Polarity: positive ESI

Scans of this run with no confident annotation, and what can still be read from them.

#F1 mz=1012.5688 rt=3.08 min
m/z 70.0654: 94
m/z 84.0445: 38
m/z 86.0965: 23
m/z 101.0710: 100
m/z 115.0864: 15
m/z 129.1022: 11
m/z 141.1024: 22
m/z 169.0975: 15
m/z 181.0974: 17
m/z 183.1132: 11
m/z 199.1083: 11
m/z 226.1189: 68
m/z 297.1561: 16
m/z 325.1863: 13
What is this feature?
Fragments with one fitting formula: 169.0975 C8H13N2O2+, 141.1024 C7H13N2O+, 129.1022 C6H13N2O+, 115.0864 C5H11N2O+, 101.0710 C4H9N2O+, 86.0965 C5H12N+, 84.0445 C4H6NO+, 70.0654 C4H8N+. Commonly read as 86.0965 (leucine or isoleucine immonium), 84.0445 (glutamate or glutamine fragment), 70.0654 (proline immonium), though other structures fit. No formula scored well. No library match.

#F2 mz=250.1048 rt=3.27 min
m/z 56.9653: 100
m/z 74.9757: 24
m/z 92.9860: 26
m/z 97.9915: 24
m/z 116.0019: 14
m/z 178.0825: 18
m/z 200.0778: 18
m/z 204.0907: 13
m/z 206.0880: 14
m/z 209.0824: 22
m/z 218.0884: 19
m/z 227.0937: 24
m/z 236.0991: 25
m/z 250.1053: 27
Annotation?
Best ion formula, uncertain: C11H17NNaO4+. This scan alone may not settle the call. Some main peaks are unassigned, so the spectrum may be mixed.

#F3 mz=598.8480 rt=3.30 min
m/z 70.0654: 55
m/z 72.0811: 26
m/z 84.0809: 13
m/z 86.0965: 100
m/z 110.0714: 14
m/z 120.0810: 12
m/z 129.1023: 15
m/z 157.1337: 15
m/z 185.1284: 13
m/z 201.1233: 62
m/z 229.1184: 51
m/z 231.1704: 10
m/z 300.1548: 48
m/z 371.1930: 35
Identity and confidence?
Fragments with one fitting formula: 157.1337 C8H17N2O+, 129.1023 C6H13N2O+, 120.0810 C8H10N+, 110.0714 C5H8N3+, 86.0965 C5H12N+, 84.0809 C5H10N+, 72.0811 C4H10N+, 70.0654 C4H8N+. Commonly read as 86.0965 (leucine or isoleucine immonium), 70.0654 (proline immonium), though other structures fit. No formula scored well. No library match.

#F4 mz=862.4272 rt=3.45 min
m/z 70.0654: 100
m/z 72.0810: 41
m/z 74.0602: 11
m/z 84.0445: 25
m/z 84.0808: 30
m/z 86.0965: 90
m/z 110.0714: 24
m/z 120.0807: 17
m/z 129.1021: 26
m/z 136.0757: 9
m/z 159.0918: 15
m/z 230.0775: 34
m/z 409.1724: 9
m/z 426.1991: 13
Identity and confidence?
Fragments with one fitting formula: 159.0918 C10H11N2+, 136.0757 C8H10NO+, 129.1021 C6H13N2O+, 120.0807 C8H10N+, 110.0714 C5H8N3+, 86.0965 C5H12N+, 84.0808 C5H10N+, 84.0445 C4H6NO+, 74.0602 C3H8NO+, 72.0810 C4H10N+, 70.0654 C4H8N+. Commonly read as 159.0918 (tryptophan immonium), 120.0807 (phenylalanine immonium), 110.0714 (histidine immonium), though other structures fit. No formula scored well. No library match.

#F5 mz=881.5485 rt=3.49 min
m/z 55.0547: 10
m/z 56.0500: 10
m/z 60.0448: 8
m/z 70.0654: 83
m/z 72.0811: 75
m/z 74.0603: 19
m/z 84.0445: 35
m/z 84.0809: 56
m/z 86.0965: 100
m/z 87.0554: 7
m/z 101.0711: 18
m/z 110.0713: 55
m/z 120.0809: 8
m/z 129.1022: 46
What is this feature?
Fragments with one fitting formula: 129.1022 C6H13N2O+, 120.0809 C8H10N+, 110.0713 C5H8N3+, 101.0711 C4H9N2O+, 87.0554 C3H7N2O+, 86.0965 C5H12N+, 84.0809 C5H10N+, 84.0445 C4H6NO+, 74.0603 C3H8NO+, 72.0811 C4H10N+, 70.0654 C4H8N+, 60.0448 C2H6NO+, 56.0500 C3H6N+, 55.0547 C4H7+. Commonly read as 110.0713 (histidine immonium), 86.0965 (leucine or isoleucine immonium), 84.0809 (lysine or pipecolate immonium), though other structures fit. No formula scored well. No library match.

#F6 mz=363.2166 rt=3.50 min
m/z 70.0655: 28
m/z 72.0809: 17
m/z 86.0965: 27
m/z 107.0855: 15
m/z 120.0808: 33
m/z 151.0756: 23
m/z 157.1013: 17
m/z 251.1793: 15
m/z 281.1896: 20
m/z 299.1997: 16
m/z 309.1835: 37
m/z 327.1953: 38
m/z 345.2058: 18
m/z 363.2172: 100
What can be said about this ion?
Precursor loses H2O to 345.2058, 2 H2O to 327.1953. Fragments with one fitting formula: 157.1013 C12H13+, 120.0808 C8H10N+, 107.0855 C8H11+, 86.0965 C5H12N+, 72.0809 C4H10N+, 70.0655 C4H8N+. Commonly read as 120.0808 (phenylalanine immonium), 86.0965 (leucine or isoleucine immonium), 70.0655 (proline immonium), though other structures fit. No formula scored well. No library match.

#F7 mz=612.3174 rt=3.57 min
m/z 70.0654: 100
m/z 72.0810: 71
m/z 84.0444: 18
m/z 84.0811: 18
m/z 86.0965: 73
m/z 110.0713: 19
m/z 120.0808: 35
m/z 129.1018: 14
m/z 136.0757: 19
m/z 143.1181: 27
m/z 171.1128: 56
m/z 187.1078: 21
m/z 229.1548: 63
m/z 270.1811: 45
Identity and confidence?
Fragments with one fitting formula: 171.1128 C8H15N2O2+, 143.1181 C7H15N2O+, 136.0757 C8H10NO+, 120.0808 C8H10N+, 110.0713 C5H8N3+, 86.0965 C5H12N+, 84.0811 C5H10N+, 84.0444 C4H6NO+, 72.0810 C4H10N+, 70.0654 C4H8N+. Commonly read as 136.0757 (tyrosine immonium), 120.0808 (phenylalanine immonium), 110.0713 (histidine immonium), though other structures fit. No formula scored well. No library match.

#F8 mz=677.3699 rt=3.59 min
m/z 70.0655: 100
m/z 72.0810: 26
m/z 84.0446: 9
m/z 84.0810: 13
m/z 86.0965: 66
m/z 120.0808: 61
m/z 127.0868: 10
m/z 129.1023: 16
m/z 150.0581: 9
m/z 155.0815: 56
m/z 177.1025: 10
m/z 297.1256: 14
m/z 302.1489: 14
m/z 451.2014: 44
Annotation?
Best ion formula, uncertain: C33H53N6O7S+.
Assigned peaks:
  70.0655 C4H8N+
  72.0810 C4H10N+
  84.0446 C4H6NO+
  84.0810 C5H10N+
  86.0965 C5H12N+
  120.0808 C8H10N+
  127.0868 C6H11N2O+
  129.1023 C6H13N2O+
  150.0581 C5H12NO2S+
  155.0815 C7H11N2O2+
  177.1025 C10H13N2O+
  451.2014 C21H31N4O5S+

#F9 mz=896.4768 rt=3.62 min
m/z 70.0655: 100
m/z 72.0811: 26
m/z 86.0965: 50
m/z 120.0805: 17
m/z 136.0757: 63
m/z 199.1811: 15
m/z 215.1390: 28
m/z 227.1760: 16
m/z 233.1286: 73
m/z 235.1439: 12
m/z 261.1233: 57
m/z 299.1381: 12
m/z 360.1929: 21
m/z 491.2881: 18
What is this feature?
Fragments with one fitting formula: 136.0757 C8H10NO+, 120.0805 C8H10N+, 86.0965 C5H12N+, 72.0811 C4H10N+, 70.0655 C4H8N+. Commonly read as 136.0757 (tyrosine immonium), 120.0805 (phenylalanine immonium), 86.0965 (leucine or isoleucine immonium), though other structures fit. No formula scored well. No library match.

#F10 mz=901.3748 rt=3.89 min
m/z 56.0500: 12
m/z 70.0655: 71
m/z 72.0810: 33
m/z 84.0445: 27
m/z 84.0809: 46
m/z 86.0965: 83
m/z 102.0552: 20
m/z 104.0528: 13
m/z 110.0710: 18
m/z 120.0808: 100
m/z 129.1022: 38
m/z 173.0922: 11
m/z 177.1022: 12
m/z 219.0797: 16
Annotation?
Fragments with one fitting formula: 173.0922 C7H13N2O3+, 129.1022 C6H13N2O+, 120.0808 C8H10N+, 110.0710 C5H8N3+, 102.0552 C4H8NO2+, 86.0965 C5H12N+, 84.0809 C5H10N+, 84.0445 C4H6NO+, 72.0810 C4H10N+, 70.0655 C4H8N+, 56.0500 C3H6N+. Commonly read as 120.0808 (phenylalanine immonium), 110.0710 (histidine immonium), 86.0965 (leucine or isoleucine immonium), though other structures fit. No formula scored well. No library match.

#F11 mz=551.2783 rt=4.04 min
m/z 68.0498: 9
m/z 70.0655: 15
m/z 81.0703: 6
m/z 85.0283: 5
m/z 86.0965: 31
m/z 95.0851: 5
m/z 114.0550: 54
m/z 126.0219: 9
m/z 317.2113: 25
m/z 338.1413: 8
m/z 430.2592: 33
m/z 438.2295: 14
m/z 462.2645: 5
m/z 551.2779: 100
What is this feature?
Fragments with one fitting formula: 114.0550 C5H8NO2+, 95.0851 C7H11+, 86.0965 C5H12N+, 85.0283 C4H5O2+, 81.0703 C6H9+, 70.0655 C4H8N+, 68.0498 C4H6N+. Commonly read as 86.0965 (leucine or isoleucine immonium), 70.0655 (proline immonium), though other structures fit. Formula candidates: C28H43N2O7S+ (94% of fragment height). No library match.

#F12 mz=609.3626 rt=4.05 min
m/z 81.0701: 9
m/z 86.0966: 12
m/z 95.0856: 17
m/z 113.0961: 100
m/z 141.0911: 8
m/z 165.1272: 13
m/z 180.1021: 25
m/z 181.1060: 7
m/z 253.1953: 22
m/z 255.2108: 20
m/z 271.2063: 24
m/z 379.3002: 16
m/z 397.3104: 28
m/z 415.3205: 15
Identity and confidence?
Fragments with one fitting formula: 141.0911 C8H13O2+, 113.0961 C7H13O+, 95.0856 C7H11+, 86.0966 C5H12N+, 81.0701 C6H9+. No formula scored well. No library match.

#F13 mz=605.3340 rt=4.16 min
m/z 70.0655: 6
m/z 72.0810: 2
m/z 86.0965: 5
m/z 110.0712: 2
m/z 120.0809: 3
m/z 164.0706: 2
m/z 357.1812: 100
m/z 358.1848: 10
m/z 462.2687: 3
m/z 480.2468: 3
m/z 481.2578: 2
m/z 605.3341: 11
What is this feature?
C34H45N4O6+; most likely C34H44N4O6 as [M+H]+. No structure assigned. Likely class: Tetrapyrroles and derivatives.
Assigned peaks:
  70.0655 C4H8N+
  86.0965 C5H12N+
  357.1812 C20H25N2O4+
  605.3341 C34H45N4O6+ (precursor)
Ranked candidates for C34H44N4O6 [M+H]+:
  C=CC1=C(C)C(Cc2[nH]c(CC3N=C(CC4NC(=O)C(C)C4=CC)C(C)=C3CCC(=O)O)c(CCC(=O)OC)c2C)NC1=O 0.14
  something else 0.86

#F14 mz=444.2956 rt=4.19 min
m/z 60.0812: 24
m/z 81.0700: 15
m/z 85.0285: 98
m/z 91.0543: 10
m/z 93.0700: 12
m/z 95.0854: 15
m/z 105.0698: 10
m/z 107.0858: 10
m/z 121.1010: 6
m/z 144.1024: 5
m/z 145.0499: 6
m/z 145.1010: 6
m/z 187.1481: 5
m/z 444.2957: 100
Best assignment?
C23H42NO7+; most likely C23H41NO7 as [M+H]+. No structure assigned.
Assigned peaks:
  60.0812 C3H10N+
  81.0700 C6H9+
  85.0285 C4H5O2+
  91.0543 C7H7+
  93.0700 C7H9+
  95.0854 C7H11+
  105.0698 C8H9+
  107.0858 C8H11+
  121.1010 C9H13+
  144.1024 C7H14NO2+
  145.0499 C6H9O4+
  145.1010 C11H13+
  187.1481 C14H19+
  444.2957 C23H42NO7+ (precursor)

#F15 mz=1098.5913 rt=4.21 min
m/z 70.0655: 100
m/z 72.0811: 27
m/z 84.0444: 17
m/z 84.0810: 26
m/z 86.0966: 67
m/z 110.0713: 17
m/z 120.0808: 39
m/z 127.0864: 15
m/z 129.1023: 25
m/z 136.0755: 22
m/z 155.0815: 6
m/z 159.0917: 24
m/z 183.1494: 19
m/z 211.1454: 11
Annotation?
Fragments with one fitting formula: 159.0917 C10H11N2+, 155.0815 C7H11N2O2+, 129.1023 C6H13N2O+, 120.0808 C8H10N+, 110.0713 C5H8N3+, 86.0966 C5H12N+, 84.0810 C5H10N+, 84.0444 C4H6NO+, 72.0811 C4H10N+, 70.0655 C4H8N+. Commonly read as 159.0917 (tryptophan immonium), 120.0808 (phenylalanine immonium), 110.0713 (histidine immonium), though other structures fit. No formula scored well. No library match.
